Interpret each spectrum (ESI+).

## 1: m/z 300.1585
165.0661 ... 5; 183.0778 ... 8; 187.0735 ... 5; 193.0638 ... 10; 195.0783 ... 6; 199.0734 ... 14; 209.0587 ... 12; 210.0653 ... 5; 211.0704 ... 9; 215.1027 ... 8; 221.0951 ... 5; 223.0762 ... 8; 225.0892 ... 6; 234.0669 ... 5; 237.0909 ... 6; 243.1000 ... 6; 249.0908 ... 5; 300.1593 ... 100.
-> Ion formula C18H22NO3+; adduct and structure open. RT 2.1 min.

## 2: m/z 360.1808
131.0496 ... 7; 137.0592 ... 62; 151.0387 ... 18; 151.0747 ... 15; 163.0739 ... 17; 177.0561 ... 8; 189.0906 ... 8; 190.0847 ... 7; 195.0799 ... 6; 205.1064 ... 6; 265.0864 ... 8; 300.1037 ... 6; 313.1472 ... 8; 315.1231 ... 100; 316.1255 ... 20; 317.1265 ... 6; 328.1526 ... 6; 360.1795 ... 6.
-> Ion formula probably C20H26NO5+. Estimated probability 0.56. RT 3.7 min.
Assigned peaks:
  m/z 131.0496 C9H7O+
  m/z 137.0592 C8H9O2+
  m/z 151.0387 C8H7O3+
  m/z 151.0747 C9H11O2+
  m/z 189.0906 C12H13O2+ loss of C8H13NO3
  m/z 190.0847 C11H12NO2+ loss of C9H14O3
  m/z 195.0799 C14H11O+ loss of C6H15NO4
  m/z 205.1064 C9H17O5+ loss of C11H9N
  m/z 265.0864 C17H13O3+ loss of C3H13NO2
  m/z 315.1231 C18H19O5+ loss of C2H7N
  m/z 328.1526 C19H22NO4+ loss of CH4O
  m/z 360.1795 C20H26NO5+ precursor

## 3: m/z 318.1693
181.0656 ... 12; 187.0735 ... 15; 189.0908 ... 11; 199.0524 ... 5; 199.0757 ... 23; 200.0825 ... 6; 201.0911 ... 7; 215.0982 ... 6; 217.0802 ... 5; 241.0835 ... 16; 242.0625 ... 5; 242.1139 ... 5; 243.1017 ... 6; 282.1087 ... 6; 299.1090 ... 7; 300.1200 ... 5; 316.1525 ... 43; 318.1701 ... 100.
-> Ion formula probably C18H24NO4+. RT 0.8 min.

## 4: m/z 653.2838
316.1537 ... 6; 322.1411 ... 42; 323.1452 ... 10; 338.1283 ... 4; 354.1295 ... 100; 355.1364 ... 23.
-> Ion formula probably C38H41N2O8+. Estimated probability 0.72. RT 1.2 min.
Assigned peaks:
  m/z 316.1537 C18H22NO4+
  m/z 322.1411 C17H22O6+•
  m/z 354.1295 C17H22O8+•
  m/z 355.1364 C17H23O8+

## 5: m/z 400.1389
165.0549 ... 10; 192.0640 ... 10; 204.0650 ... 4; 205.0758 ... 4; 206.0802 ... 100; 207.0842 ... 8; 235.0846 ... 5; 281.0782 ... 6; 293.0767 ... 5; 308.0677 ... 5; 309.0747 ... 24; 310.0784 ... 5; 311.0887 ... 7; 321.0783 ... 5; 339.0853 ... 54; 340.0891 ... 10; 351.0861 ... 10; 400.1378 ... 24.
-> [M+H]+ of C21H21NO7; best candidate, uncertain: Narcotoline, COc1ccc2c(c1OC)C(=O)OC2C1c2c(cc3c(c2O)OCO3)CCN1C. Estimated probability 0.54. RT 3.5 min.
Assigned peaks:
  m/z 165.0549 C9H9O3+
  m/z 192.0640 C10H10NO3+
  m/z 206.0802 C11H12NO3+ loss of C10H10O4
  m/z 309.0747 C18H13O5+ loss of C3H9NO2
  m/z 339.0853 C19H15O6+ loss of C2H7NO
  m/z 351.0861 C20H15O6+ loss of CH7NO
  m/z 400.1378 C21H22NO7+ precursor
Chance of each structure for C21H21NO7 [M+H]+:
  Narcotoline, COc1ccc2c(c1OC)C(=O)OC2C1c2c(cc3c(c2O)OCO3)CCN1C: 0.54
  COc1ccc2c(c1O)C(=O)OC2C1c2c(cc3c(c2OC)OCO3)CCN1C: 0.03
  none of these: 0.43

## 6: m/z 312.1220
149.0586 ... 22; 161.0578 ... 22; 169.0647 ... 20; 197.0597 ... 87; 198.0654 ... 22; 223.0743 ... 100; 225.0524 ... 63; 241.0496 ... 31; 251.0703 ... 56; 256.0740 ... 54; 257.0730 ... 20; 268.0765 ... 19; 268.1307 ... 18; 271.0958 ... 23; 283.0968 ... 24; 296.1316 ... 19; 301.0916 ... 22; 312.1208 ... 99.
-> Ion C18H18NO4+, likely [M+H]+ of C18H17NO4; structure open. Estimated probability 0.72. RT 2.9 min.
Assigned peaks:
  m/z 149.0586 C9H9O2+ loss of C9H9NO2
  m/z 169.0647 C12H9O+ loss of C6H9NO3
  m/z 197.0597 C13H9O2+ loss of C5H9NO2
  m/z 223.0743 C15H11O2+ loss of C3H7NO2
  m/z 241.0496 C14H9O4+ loss of C4H9N
  m/z 251.0703 C16H11O3+ loss of C2H7NO
  m/z 271.0958 C16H15O4+ loss of C2H3N
  m/z 283.0968 C17H15O4+ loss of CH3N
  m/z 312.1208 C18H18NO4+ precursor

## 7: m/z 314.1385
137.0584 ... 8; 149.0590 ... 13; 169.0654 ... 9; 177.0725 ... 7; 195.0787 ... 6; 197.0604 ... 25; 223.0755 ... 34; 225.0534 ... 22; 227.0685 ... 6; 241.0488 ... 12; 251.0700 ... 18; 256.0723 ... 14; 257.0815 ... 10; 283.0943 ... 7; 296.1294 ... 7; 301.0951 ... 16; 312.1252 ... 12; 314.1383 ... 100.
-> Ion C18H20NO4+, likely [M+H]+ of C18H19NO4; structure open. Estimated probability 0.88. RT 2.9 min.
Assigned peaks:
  m/z 149.0590 C9H9O2+ loss of C9H11NO2
  m/z 169.0654 C12H9O+ loss of C6H11NO3
  m/z 223.0755 C15H11O2+ loss of C3H9NO2
  m/z 225.0534 C14H9O3+ loss of C4H11NO
  m/z 227.0685 C14H11O3+ loss of C4H9NO
  m/z 241.0488 C14H9O4+ loss of C4H11N
  m/z 251.0700 C16H11O3+ loss of C2H9NO
  m/z 256.0723 C15H12O4+•
  m/z 257.0815 C15H13O4+ loss of C3H7N
  m/z 283.0943 C17H15O4+ loss of CH5N
  m/z 314.1383 C18H20NO4+ precursor

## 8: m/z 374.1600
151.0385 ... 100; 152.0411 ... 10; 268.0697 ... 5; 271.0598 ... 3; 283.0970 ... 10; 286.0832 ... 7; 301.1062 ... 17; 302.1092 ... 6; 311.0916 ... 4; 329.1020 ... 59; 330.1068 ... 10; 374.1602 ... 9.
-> Precursor loses C2H7N to 329.1020, C3H9NO2 to 283.0970. Formula candidates: C20H24NO6+ 0.87. If C20H24NO6+: fragment formulas: 329.1020 C18H17O6+, 301.1062 C17H17O5+, 283.0970 C17H15O4+, 151.0385 C8H7O3+. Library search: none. RT 3.6 min.

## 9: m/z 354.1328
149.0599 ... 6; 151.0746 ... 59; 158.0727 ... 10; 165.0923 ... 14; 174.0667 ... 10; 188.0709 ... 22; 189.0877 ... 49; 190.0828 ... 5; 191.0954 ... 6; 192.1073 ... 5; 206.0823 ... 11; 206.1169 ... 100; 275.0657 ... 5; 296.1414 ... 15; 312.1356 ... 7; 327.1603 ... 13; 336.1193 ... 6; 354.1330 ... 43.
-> Ion formula probably C20H20NO5+. Estimated probability 0.84. RT 4.0 min.
Assigned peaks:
  m/z 149.0599 C9H9O2+
  m/z 151.0746 C9H11O2+
  m/z 158.0727 C11H10O+•
  m/z 188.0709 C11H10NO2+ loss of C9H10O3
  m/z 206.1169 C12H16NO2+ loss of C8H4O3
  m/z 296.1414 C19H20O3+•
  m/z 354.1330 C20H20NO5+ precursor

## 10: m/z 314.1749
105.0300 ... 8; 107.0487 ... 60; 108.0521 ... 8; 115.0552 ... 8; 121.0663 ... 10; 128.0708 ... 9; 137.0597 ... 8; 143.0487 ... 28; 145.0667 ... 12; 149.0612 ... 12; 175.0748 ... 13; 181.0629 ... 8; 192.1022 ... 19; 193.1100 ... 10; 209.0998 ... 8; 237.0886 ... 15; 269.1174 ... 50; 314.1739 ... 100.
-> [M]+ of C19H24NO3; a weak lead is Lotusine, COc1cc2c(cc1O)CC[N+](C)(C)C2Cc1ccc(O)cc1 or something close to it. Class: Isoquinolines and derivatives. Estimated probability 0.57. RT 3.5 min.
Assigned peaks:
  m/z 107.0487 C7H7O+
  m/z 128.0708 C6H10NO2+ loss of C13H14O
  m/z 137.0597 C8H9O2+ loss of C11H15NO
  m/z 143.0487 C10H7O+ loss of C9H17NO2
  m/z 175.0748 C11H11O2+ loss of C8H13NO
  m/z 192.1022 C11H14NO2+ loss of C8H10O
  m/z 193.1100 C11H15NO2+•
  m/z 269.1174 C17H17O3+ loss of C2H7N
  m/z 314.1739 C19H24NO3+ precursor
Chance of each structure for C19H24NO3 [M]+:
  Lotusine, COc1cc2c(cc1O)CC[N+](C)(C)C2Cc1ccc(O)cc1: 0.07
  Oblongine, COc1ccc2c(c1O)C(Cc1ccc(O)cc1)[N+](C)(C)CC2: 0.04
  none of these: 0.89

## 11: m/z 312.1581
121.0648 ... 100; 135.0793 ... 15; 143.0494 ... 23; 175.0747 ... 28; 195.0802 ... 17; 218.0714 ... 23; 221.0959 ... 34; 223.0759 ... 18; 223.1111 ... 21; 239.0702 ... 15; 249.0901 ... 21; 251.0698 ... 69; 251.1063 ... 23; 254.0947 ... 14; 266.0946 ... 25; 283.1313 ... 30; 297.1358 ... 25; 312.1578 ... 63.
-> Ion C19H22NO3+, likely [M+H]+ of C19H21NO3; structure open. Estimated probability 0.84. RT 3.8 min.
Assigned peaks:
  m/z 121.0648 C8H9O+ loss of C11H13NO2
  m/z 135.0793 C9H11O+ loss of C10H11NO2
  m/z 143.0494 C10H7O+ loss of C9H15NO2
  m/z 175.0747 C11H11O2+ loss of C8H11NO
  m/z 195.0802 C14H11O+ loss of C5H11NO2
  m/z 218.0714 C16H10O+•
  m/z 221.0959 C16H13O+ loss of C3H9NO2
  m/z 223.0759 C15H11O2+ loss of C4H11NO
  m/z 223.1111 C16H15O+ loss of C3H7NO2
  m/z 239.0702 C15H11O3+ loss of C4H11N
  m/z 249.0901 C17H13O2+ loss of C2H9NO
  m/z 251.1063 C17H15O2+ loss of C2H7NO
  m/z 266.0946 C17H14O3+•
  m/z 283.1313 C18H19O3+ loss of CH3N
  m/z 297.1358 C18H19NO3+•
  m/z 312.1578 C19H22NO3+ precursor
Chance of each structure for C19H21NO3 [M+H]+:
  Pronuciferine, COc1cc2c3c(c1OC)C1(C=CC(=O)C=C1)CC3N(C)CC2: 0.12
  none of these: 0.88

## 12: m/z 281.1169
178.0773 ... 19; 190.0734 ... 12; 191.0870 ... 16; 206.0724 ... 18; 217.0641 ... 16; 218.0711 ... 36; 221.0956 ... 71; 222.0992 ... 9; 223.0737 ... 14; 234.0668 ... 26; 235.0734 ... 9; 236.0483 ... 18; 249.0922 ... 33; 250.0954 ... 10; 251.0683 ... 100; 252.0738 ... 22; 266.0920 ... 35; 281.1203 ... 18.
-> Ion C18H17O3+, likely [M+H]+ of C18H16O3; structure open. Estimated probability 0.82. RT 3.7 min.
Assigned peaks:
  m/z 178.0773 C14H10+•
  m/z 206.0724 C15H10O+•
  m/z 217.0641 C16H9O+ loss of C2H8O2
  m/z 218.0711 C16H10O+•
  m/z 221.0956 C16H13O+ loss of C2H4O2
  m/z 223.0737 C15H11O2+ loss of C3H6O
  m/z 234.0668 C16H10O2+•
  m/z 251.0683 C16H11O3+ loss of C2H6
  m/z 266.0920 C17H14O3+•

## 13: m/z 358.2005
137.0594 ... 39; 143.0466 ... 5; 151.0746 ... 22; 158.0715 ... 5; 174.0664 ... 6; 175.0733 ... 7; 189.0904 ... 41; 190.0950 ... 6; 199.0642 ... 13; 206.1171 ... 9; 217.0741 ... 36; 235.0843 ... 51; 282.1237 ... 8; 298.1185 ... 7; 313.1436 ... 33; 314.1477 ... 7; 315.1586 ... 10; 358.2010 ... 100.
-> Ion formula probably C21H28NO4+. Estimated probability 0.90. RT 3.5 min.
Assigned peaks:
  m/z 137.0594 C8H9O2+
  m/z 151.0746 C9H11O2+
  m/z 174.0664 C11H10O2+•
  m/z 189.0904 C12H13O2+ loss of C9H15NO2
  m/z 206.1171 C12H16NO2+ loss of C9H12O2
  m/z 235.0843 C12H13NO4+•
  m/z 282.1237 C18H18O3+•
  m/z 298.1185 C18H18O4+•
  m/z 313.1436 C19H21O4+ loss of C2H7N
  m/z 315.1586 C19H23O4+ loss of C2H5N
  m/z 358.2010 C21H28NO4+ precursor

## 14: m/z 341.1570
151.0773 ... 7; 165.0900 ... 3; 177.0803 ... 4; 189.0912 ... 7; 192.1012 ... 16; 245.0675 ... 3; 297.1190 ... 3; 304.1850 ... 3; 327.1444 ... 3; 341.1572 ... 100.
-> Ion formula probably C17H25O7+. Possibly formed in the source. RT 4.0 min.

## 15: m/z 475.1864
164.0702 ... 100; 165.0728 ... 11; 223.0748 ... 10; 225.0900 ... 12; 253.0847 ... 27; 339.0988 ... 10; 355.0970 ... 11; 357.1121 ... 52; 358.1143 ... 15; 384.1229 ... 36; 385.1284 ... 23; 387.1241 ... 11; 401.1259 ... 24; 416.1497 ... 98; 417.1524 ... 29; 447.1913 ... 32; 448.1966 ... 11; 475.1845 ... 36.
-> Ion formula probably C27H27N2O6+. Estimated probability 0.53. RT 3.9 min.
Assigned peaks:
  m/z 164.0702 C9H10NO2+
  m/z 223.0748 C15H11O2+
  m/z 225.0900 C15H13O2+
  m/z 253.0847 C16H13O3+
  m/z 339.0988 C23H15O3+ loss of C4H12N2O3
  m/z 355.0970 C23H15O4+ loss of C4H12N2O2
  m/z 357.1121 C23H17O4+ loss of C4H10N2O2
  m/z 384.1229 C24H18NO4+ loss of C3H9NO2
  m/z 385.1284 C24H19NO4+•
  m/z 387.1241 C27H17NO2+•
  m/z 416.1497 C25H22NO5+ loss of C2H5NO
  m/z 447.1913 C26H27N2O5+ loss of CO
  m/z 475.1845 C27H27N2O6+ precursor

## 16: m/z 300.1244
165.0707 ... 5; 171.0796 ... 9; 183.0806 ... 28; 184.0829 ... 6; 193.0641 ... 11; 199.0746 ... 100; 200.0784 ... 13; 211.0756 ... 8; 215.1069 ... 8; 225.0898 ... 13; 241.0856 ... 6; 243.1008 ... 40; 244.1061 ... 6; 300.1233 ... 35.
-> Ion formula probably C14H19FNO5+. Estimated probability 0.58. RT 0.8 min.
Assigned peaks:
  m/z 165.0707 C10H10FO+ loss of C4H9NO4
  m/z 171.0796 C12H11O+ loss of C2H8FNO4
  m/z 199.0746 C13H11O2+ loss of CH8FNO3
  m/z 241.0856 C12H14FO4+ loss of C2H5NO
  m/z 243.1008 C12H16FO4+ loss of C2H3NO
  m/z 300.1233 C14H19FNO5+ precursor

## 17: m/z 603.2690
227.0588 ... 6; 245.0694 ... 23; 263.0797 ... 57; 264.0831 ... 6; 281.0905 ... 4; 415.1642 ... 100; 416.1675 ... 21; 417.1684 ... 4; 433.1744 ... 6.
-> Formula candidates: C34H39N2O8+ 0.09. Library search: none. RT 4.0 min.

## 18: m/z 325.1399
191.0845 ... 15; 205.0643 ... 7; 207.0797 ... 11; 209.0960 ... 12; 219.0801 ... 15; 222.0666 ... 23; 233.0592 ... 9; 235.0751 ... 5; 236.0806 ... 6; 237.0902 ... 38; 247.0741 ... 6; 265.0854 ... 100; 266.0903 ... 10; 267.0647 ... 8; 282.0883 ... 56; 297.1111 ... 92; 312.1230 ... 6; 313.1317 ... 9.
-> Probably not a sample metabolite as such: calcium adduct ion, CaC15H27NO2S+. Estimated probability 0.53. RT 3.3 min.

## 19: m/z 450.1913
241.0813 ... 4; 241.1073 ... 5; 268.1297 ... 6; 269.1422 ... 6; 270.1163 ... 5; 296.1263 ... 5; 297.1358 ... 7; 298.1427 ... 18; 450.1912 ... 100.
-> Ion formula probably C26H28NO6+. Estimated probability 0.72. RT 3.9 min.
Assigned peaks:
  m/z 241.1073 C12H17O5+
  m/z 268.1297 C14H20O5+•
  m/z 296.1263 C18H18NO3+ loss of C8H10O3
  m/z 297.1358 C18H19NO3+•
  m/z 298.1427 C18H20NO3+ loss of C8H8O3
  m/z 450.1912 C26H28NO6+ precursor
Chance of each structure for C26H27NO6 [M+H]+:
  COc1ccc2c3c1OC1C(OC(=O)C(O)c4ccccc4)=CCC4(O)C(C2)N(C)CCC314: 0.16
  CN1CCC23c4c5ccc(CO)c4OC2C(OC(=O)C(O)c2ccccc2)=CCC3(O)C1C5: 0.11
  CN1CCCC23c4c5ccc(O)c4OC2C(OC(=O)C(O)c2ccccc2)=CCC3(O)C1C5: 0.03
  none of these: 0.70

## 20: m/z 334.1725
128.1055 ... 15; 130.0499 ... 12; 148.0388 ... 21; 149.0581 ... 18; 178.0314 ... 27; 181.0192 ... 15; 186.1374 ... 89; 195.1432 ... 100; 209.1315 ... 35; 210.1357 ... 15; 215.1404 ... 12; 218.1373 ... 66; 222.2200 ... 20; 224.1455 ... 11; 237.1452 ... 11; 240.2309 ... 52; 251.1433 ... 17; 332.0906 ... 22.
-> Fragments with one fitting formula: 130.0499 C5H8NO3+. Formula: undetermined. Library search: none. RT 4.4 min.

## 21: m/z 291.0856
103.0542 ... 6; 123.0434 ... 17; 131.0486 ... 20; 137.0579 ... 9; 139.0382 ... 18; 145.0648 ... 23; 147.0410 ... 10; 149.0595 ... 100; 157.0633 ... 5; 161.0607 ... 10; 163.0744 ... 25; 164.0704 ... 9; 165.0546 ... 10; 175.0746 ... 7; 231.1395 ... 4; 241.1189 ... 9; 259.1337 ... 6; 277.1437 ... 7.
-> Ion formula probably C15H15O6+. Estimated probability 0.89. RT 3.1 min.
Assigned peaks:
  m/z 103.0542 C8H7+ loss of C7H8O6
  m/z 123.0434 C7H7O2+ loss of C8H8O4
  m/z 131.0486 C9H7O+ loss of C6H8O5
  m/z 139.0382 C7H7O3+ loss of C8H8O3
  m/z 145.0648 C10H9O+ loss of C5H6O5
  m/z 149.0595 C9H9O2+ loss of C6H6O4
  m/z 163.0744 C10H11O2+ loss of C5H4O4
  m/z 165.0546 C9H9O3+ loss of C6H6O3
  m/z 175.0746 C11H11O2+ loss of C4H4O4
Chance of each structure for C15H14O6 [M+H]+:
  epicatechin, Oc1cc(O)c2c(c1)OC(c1ccc(O)c(O)c1)C(O)C2: 0.17
  none of these: 0.83

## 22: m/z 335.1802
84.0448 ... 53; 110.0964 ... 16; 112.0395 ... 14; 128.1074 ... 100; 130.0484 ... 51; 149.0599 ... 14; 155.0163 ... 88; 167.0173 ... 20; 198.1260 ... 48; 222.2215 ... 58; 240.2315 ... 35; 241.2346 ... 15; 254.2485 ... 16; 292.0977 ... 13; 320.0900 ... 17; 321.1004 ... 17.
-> Fragments with one fitting formula: 128.1074 C7H14NO+, 112.0395 C5H6NO2+, 110.0964 C7H12N+, 84.0448 C4H6NO+. Commonly read as 84.0448 (glutamate or glutamine fragment), though other structures fit. Formula: undetermined. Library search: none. RT 4.2 min.

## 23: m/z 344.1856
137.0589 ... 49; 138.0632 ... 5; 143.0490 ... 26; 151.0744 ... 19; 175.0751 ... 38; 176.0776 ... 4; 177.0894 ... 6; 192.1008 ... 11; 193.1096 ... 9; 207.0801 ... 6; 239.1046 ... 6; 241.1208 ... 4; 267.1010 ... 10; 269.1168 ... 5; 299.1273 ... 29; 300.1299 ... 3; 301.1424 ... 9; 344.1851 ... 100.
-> Likely Tembetarine, COc1ccc(CC2c3cc(O)c(OC)cc3CC[N+]2(C)C)cc1O or a close isomer (C20H26NO4, [M]+). Class: Isoquinolines and derivatives. Estimated probability 0.89. RT 3.2 min.
Assigned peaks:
  m/z 137.0589 C8H9O2+
  m/z 143.0490 C10H7O+
  m/z 151.0744 C9H11O2+ loss of C11H15NO2
  m/z 175.0751 C11H11O2+ loss of C9H15NO2
  m/z 192.1008 C11H14NO2+ loss of C9H12O2
  m/z 193.1096 C11H15NO2+•
  m/z 241.1208 C16H17O2+ loss of C4H9NO2
  m/z 267.1010 C17H15O3+ loss of C3H11NO
  m/z 269.1168 C17H17O3+ loss of C3H9NO
  m/z 299.1273 C18H19O4+ loss of C2H7N
  m/z 301.1424 C18H21O4+ loss of C2H5N
  m/z 344.1851 C20H26NO4+ precursor
Chance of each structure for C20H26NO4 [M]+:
  COc1cc(CC2c3cc(O)c(OC)cc3CC[N+]2(C)C)ccc1O: 0.06
  Tembetarine, COc1ccc(CC2c3cc(O)c(OC)cc3CC[N+]2(C)C)cc1O: 0.05
  COc1ccc(CC2c3cc(OC)c(O)cc3CC[N+]2(C)C)cc1O: 0.04
  none of these: 0.85

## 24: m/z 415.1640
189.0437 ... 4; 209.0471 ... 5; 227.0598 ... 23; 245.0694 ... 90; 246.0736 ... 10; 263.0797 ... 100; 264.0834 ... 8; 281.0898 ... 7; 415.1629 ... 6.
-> Formula candidates: C17H27N4O6S+ 0.12. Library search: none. RT 4.0 min.

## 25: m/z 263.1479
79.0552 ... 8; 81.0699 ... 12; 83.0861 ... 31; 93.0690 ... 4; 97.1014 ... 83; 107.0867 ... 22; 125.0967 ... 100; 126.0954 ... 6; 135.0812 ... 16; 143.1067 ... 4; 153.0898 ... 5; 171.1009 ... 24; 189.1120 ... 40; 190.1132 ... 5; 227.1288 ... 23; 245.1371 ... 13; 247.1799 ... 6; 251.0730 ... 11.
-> Precursor loses H2O to 245.1371. Fragments with one fitting formula: 97.1014 C7H13+, 83.0861 C6H11+, 81.0699 C6H9+. Formula: undetermined. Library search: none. RT 3.9 min.

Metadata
Source given for the study: food metagenome
Instrument: maXis
Study design: Untargeted LC-MS/MS foodomics survey of many different foods (plants, meats, fish, teas, nuts) extracted with ethanol. Each sample is a different food item, so the design is a catalogue of food types rather than an intervention.
Material: poppy seeds
Method: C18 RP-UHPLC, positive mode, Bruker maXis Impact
Extract: ethanol
Food type: Poppy_seeds
Setting: food
Project: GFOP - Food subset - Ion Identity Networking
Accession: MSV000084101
